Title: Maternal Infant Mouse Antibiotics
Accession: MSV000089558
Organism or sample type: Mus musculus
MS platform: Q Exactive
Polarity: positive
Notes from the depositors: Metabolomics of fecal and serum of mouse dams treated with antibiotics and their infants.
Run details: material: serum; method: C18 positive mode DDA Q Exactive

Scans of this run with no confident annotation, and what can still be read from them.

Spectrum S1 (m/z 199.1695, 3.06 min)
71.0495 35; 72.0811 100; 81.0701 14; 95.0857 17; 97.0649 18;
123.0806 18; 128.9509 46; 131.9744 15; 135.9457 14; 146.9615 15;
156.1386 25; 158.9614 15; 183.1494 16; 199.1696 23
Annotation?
Tentative composition C12H23O2+. Much of the strong signal is not assigned to this ion.

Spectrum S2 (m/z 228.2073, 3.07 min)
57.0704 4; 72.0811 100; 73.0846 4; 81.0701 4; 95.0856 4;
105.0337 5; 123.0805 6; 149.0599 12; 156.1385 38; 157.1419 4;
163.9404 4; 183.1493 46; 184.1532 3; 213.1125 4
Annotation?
Tentative composition C12H26N3O+. This scan alone may not settle the call. (p = 0.90).
Peak assignments: m/z 183.1493 C10H19N2O+ (loss of C2H7N); m/z 156.1385 C9H18NO+ (loss of C3H8N2); m/z 123.0805 C8H11O+; m/z 105.0337 C7H5O+; m/z 72.0811 C4H10N+

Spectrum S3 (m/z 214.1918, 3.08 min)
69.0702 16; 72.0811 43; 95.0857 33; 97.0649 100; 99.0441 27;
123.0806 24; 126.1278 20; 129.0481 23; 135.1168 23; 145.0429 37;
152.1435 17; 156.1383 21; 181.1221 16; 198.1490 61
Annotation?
Low-mass fragments fit 156.1383 C9H18NO+, 152.1435 C10H18N+, 126.1278 C8H16N+, 97.0649 C6H9O+, 95.0857 C7H11+, 72.0811 C4H10N+, 69.0702 C5H9+. Formula: undetermined. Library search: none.

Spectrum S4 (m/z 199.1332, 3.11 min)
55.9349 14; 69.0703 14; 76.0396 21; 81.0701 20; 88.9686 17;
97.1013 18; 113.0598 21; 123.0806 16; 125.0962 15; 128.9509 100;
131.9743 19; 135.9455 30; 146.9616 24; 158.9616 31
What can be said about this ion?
Composition C11H19O3+; not identified further. This scan alone may not settle the call. Much of the strong signal is not assigned to this ion.

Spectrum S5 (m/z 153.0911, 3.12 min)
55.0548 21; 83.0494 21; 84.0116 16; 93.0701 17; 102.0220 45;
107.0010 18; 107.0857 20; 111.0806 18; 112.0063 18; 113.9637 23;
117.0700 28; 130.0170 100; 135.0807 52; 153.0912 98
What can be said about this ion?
C9H13O2+; most likely C9H12O2 as [M+H]+. No structure assigned.

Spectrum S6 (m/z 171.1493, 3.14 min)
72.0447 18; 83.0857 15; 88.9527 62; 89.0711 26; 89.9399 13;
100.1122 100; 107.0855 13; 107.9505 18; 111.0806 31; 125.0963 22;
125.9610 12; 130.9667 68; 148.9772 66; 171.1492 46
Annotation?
C9H19N2O+; most likely C9H18N2O as [M+H]+. No structure assigned. (p = 0.78).
Peak assignments: m/z 171.1492 C9H19N2O+ (precursor); m/z 125.0963 C8H13O+ (loss of CH6N2); m/z 111.0806 C7H11O+ (loss of C2H8N2); m/z 107.0855 C8H11+ (loss of CH8N2O); m/z 100.1122 C6H14N+ (loss of C3H5NO); m/z 89.0711 C3H9N2O+ (loss of C6H10); m/z 83.0857 C6H11+ (loss of C3H8N2O); m/z 72.0447 C3H6NO+ (loss of C6H13N)

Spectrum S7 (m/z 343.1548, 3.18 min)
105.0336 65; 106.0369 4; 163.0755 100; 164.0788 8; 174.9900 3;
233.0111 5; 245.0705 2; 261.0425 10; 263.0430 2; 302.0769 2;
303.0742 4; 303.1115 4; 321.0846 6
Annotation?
Tentatively Di(propylene glycol) dibenzoate, CC(COCC(C)OC(=O)c1ccccc1)OC(=O)c1ccccc1 or a related isomer (C20H22O5, [M+H]+). This scan alone may not settle the call. (p = 0.66).
Candidates for C20H22O5 [M+H]+, with the chance of each: Di(propylene glycol) dibenzoate, CC(COCC(C)OC(=O)c1ccccc1)OC(=O)c1ccccc1 (39%); 2-(2-benzoyloxypropoxy)propyl benzoate, CC(COC(=O)c1ccccc1)OCC(C)OC(=O)c1ccccc1 (20%); 3-(3-benzoyloxypropoxy)propyl benzoate, O=C(OCCCOCCCOC(=O)c1ccccc1)c1ccccc1 (9%); not listed (32%)
Peak assignments: m/z 163.0755 C10H11O2+; m/z 105.0336 C7H5O+

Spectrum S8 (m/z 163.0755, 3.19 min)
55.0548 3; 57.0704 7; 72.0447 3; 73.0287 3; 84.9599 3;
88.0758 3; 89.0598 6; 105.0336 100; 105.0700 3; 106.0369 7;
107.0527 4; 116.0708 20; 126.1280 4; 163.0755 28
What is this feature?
Composition C10H11O2+; not identified further. This scan alone may not settle the call. (p = 0.95).
Candidates for C10H10O2 [M+H]+, with the chance of each: Benzoylacetone, CC(=O)CC(=O)c1ccccc1 (35%); Allyl benzoate, C=CCOC(=O)c1ccccc1 (16%); not listed (49%)
Peak assignments: m/z 163.0755 C10H11O2+ (precursor); m/z 105.0336 C7H5O+ (loss of C3H6O)

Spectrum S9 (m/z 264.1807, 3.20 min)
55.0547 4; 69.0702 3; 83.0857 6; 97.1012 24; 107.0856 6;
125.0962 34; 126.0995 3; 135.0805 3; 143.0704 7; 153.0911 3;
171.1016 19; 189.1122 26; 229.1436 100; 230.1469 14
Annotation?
Tentatively 9-(3-hydroxypropoxy)-9-oxononanoic acid, O=C(O)CCCCCCCC(=O)OCCCO or a related isomer (C12H22O5, [M+NH4]+). (p = 0.52).
Candidates for C12H22O5 [M+NH4]+, with the chance of each: 9-(3-hydroxypropoxy)-9-oxononanoic acid, O=C(O)CCCCCCCC(=O)OCCCO (31%); 9-(2-hydroxypropoxy)-9-oxononanoic acid, CC(O)COC(=O)CCCCCCCC(=O)O (19%); not listed (50%)
Peak assignments: m/z 229.1436 C12H21O4+ (loss of H2O + NH3); m/z 189.1122 C9H17O4+ (loss of C3H9NO); m/z 171.1016 C9H15O3+ (loss of C3H11NO2); m/z 143.0704 C7H11O3+; m/z 125.0962 C8H13O+; m/z 107.0856 C8H11+; m/z 97.1012 C7H13+; m/z 83.0857 C6H11+; m/z 55.0547 C4H7+

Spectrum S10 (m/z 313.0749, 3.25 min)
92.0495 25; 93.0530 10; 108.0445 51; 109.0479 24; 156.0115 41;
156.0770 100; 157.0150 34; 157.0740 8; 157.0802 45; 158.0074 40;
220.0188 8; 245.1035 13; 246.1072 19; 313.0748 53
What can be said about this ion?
Low-mass fragments fit 156.0770 C6H10N3O2+, 108.0445 C6H6NO+, 92.0495 C6H6N+. Formula: undetermined. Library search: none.

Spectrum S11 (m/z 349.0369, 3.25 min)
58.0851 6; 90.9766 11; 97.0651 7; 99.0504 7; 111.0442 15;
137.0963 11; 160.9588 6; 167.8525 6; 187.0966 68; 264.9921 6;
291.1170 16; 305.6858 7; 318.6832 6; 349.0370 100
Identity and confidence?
Tentative composition C12H14KN4O4S+. This ion alone may not settle the call.

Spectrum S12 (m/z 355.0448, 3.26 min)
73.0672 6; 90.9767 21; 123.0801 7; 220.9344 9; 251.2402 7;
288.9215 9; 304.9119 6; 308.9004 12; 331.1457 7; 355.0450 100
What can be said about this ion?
Tentative composition C13H16N4O2PS2+. This scan alone may not settle the call.

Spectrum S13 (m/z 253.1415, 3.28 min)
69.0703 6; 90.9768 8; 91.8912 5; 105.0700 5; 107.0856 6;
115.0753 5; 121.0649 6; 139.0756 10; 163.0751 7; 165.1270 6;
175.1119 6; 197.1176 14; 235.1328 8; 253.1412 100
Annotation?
Tentative composition C12H22NaO4+. This ion alone may not settle the call. (p = 0.65).
Peak assignments: m/z 253.1412 C12H22NaO4+ (precursor); m/z 197.1176 C11H17O3+ (loss of CH5NaO); m/z 175.1119 C12H15O+ (loss of H7NaO3); m/z 165.1270 C11H17O+ (loss of CH5NaO3); m/z 139.0756 C8H11O2+; m/z 121.0649 C8H9O+; m/z 115.0753 C6H11O2+; m/z 107.0856 C8H11+; m/z 105.0700 C8H9+; m/z 69.0703 C5H9+

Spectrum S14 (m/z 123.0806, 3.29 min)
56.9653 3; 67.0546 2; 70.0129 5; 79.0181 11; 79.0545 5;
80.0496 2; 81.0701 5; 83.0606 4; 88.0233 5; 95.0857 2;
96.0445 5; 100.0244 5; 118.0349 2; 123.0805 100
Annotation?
C8H11O+; most likely C8H10O as [M+H]+. No structure assigned.

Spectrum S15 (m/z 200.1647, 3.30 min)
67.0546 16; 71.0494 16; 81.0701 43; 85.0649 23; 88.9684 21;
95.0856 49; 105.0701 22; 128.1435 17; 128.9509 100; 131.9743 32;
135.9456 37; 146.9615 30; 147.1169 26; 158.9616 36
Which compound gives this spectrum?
Composition C11H22NO2+; not identified further. Much of the strong signal is not assigned to this ion.

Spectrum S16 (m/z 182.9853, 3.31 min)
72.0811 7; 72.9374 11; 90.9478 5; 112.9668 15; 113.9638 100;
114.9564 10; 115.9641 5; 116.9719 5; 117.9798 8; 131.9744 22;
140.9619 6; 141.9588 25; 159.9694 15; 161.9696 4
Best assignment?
Likely inorganic or metal-containing ion. (p = 0.80)

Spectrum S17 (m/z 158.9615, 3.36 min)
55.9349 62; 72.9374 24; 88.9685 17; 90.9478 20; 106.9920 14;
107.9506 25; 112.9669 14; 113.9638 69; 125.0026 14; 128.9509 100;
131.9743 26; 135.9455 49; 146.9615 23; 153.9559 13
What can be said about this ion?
Likely inorganic or metal-containing ion. (p = 0.80)

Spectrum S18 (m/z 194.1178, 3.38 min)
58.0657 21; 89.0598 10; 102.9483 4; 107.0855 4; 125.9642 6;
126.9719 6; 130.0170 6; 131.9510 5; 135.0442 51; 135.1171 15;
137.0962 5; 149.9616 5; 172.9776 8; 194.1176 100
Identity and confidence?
Tentative composition C11H16NO2+. (p = 0.66).
Candidates for C11H16NO2 [M]+, with the chance of each: (3-carboxyphenyl)methyl-trimethylazanium, C[N+](C)(C)Cc1cccc(C(=O)O)c1 (35%); (4-carboxyphenyl)methyl-trimethylazanium, C[N+](C)(C)Cc1ccc(C(=O)O)cc1 (5%); not listed (60%)
Peak assignments: m/z 194.1176 C11H16NO2+ (precursor); m/z 137.0962 C9H13O+ (loss of C2H3NO); m/z 135.1171 C10H15+ (loss of CHNO2); m/z 135.0442 C8H7O2+ (loss of C3H9N); m/z 107.0855 C8H11+ (loss of C3H5NO2); m/z 58.0657 C3H8N+

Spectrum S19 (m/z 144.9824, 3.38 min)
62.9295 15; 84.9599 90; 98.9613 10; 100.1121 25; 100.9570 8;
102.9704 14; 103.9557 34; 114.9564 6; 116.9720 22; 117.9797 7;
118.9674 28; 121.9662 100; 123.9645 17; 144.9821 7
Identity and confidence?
Likely inorganic or metal-containing ion. (p = 0.80)

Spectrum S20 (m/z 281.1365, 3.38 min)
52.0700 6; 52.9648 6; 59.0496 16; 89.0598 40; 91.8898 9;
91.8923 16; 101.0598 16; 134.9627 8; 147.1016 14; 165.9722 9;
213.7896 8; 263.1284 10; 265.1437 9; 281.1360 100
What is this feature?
C13H22NaO5+; most likely C13H22O5 as [M+Na]+. No structure assigned. This ion alone may not settle the call. (p = 0.79).
Peak assignments: m/z 281.1360 C13H22NaO5+ (precursor); m/z 147.1016 C7H15O3+; m/z 101.0598 C5H9O2+; m/z 89.0598 C4H9O2+; m/z 59.0496 C3H7O+

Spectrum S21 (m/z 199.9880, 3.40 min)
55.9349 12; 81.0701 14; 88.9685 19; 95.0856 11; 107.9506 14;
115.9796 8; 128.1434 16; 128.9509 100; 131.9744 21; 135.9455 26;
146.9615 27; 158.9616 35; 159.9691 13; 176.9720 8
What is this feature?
Likely inorganic or metal-containing ion. (p = 0.80)

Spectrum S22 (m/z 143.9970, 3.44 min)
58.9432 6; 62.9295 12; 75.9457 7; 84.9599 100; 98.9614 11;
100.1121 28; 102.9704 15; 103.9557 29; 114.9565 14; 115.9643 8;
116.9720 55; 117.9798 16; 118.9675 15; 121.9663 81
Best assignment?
Likely inorganic or metal-containing ion. (p = 0.80)

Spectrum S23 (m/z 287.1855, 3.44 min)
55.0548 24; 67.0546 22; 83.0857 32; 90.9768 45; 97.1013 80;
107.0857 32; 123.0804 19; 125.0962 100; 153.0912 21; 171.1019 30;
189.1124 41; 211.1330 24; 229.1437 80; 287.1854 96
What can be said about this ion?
Tentative composition C15H27O5+. (p = 0.76).
Peak assignments: m/z 287.1854 C15H27O5+ (precursor); m/z 229.1437 C12H21O4+ (loss of C3H6O); m/z 211.1330 C12H19O3+ (loss of C3H8O2); m/z 189.1124 C9H17O4+ (loss of C6H10O); m/z 171.1019 C9H15O3+; m/z 153.0912 C9H13O2+; m/z 125.0962 C8H13O+; m/z 123.0804 C8H11O+; m/z 107.0857 C8H11+; m/z 97.1013 C7H13+; m/z 83.0857 C6H11+; m/z 67.0546 C5H7+; m/z 55.0548 C4H7+

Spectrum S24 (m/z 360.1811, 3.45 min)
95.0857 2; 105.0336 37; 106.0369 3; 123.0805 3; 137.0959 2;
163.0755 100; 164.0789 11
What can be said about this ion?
Tentatively Di(propylene glycol) dibenzoate, CC(COCC(C)OC(=O)c1ccccc1)OC(=O)c1ccccc1 (C20H22O5, [M+NH4]+). (p = 0.63).
Candidates for C20H22O5 [M+NH4]+, with the chance of each: Di(propylene glycol) dibenzoate, CC(COCC(C)OC(=O)c1ccccc1)OC(=O)c1ccccc1 (63%); 2-(2-benzoyloxypropoxy)propyl benzoate, CC(COC(=O)c1ccccc1)OCC(C)OC(=O)c1ccccc1 (14%); 2-(1-benzoyloxypropan-2-yloxy)propyl benzoate, CC(COC(=O)c1ccccc1)OC(C)COC(=O)c1ccccc1 (6%); 3-(3-benzoyloxypropoxy)propyl benzoate, O=C(OCCCOCCCOC(=O)c1ccccc1)c1ccccc1 (4%); not listed (13%)
Peak assignments: m/z 163.0755 C10H11O2+; m/z 105.0336 C7H5O+

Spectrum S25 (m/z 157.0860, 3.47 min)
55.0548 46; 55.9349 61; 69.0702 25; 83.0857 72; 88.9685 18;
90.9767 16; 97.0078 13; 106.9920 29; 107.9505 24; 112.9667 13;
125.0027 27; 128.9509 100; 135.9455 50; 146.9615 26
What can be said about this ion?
Tentative composition C8H13O3+. Much of the strong signal is not assigned to this ion.

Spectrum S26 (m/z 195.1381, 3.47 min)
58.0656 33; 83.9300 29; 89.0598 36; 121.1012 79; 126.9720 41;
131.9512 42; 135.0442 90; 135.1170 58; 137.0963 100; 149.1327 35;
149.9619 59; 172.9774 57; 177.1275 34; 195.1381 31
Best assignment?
C12H19O2+; most likely C12H18O2 as [M+H]+. No structure assigned.

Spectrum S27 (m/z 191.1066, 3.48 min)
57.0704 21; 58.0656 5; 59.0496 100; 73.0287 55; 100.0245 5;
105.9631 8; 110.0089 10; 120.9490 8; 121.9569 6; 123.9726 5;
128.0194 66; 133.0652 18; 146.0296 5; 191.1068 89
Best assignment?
Tentative composition C12H15O2+. (p = 0.66).
Peak assignments: m/z 191.1068 C12H15O2+ (precursor); m/z 133.0652 C9H9O+ (loss of C3H6O); m/z 73.0287 C3H5O2+; m/z 59.0496 C3H7O+; m/z 57.0704 C4H9+

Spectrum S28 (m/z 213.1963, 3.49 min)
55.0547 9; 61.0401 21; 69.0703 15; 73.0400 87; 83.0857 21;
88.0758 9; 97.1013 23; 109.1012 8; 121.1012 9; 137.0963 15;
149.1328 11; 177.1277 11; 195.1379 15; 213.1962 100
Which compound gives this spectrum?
C12H25N2O+; most likely C12H24N2O as [M+H]+. No structure assigned. (p = 0.84).
Peak assignments: m/z 213.1962 C12H25N2O+ (precursor); m/z 149.1328 C11H17+ (loss of CH8N2O); m/z 121.1012 C9H13+ (loss of C3H12N2O); m/z 109.1012 C8H13+; m/z 97.1013 C7H13+; m/z 88.0758 C4H10NO+; m/z 83.0857 C6H11+; m/z 73.0400 C2H5N2O+; m/z 69.0703 C5H9+; m/z 55.0547 C4H7+

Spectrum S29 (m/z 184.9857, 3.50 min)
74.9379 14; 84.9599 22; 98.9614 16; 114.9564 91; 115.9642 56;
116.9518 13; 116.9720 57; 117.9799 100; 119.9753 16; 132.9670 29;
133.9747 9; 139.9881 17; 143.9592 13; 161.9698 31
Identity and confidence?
Likely inorganic or metal-containing ion. (p = 0.80)
